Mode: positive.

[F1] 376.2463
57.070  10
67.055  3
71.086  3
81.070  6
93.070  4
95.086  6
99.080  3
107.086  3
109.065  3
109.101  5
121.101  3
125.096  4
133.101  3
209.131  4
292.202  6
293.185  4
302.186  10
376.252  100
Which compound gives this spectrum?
Small ions: 133.101 C10H13+, 121.101 C9H13+, 109.101 C8H13+, 107.086 C8H11+, 95.086 C7H11+, 93.070 C7H9+, 81.070 C6H9+, 71.086 C5H11+, 67.055 C5H7+, 57.070 C4H9+. Tentative formulas, best first: C22H34NO4+ (90% of fragment height). Retention 3.7 min.

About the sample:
Source given for the study: environmental samples
Mass spectrometer: Q Exactive
Study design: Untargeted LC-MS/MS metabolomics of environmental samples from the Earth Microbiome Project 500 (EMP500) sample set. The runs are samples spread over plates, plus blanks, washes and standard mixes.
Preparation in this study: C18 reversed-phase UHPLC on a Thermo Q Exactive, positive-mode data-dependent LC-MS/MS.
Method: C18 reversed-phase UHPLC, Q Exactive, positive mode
Study: EMP 500 Metabolomics
Accession: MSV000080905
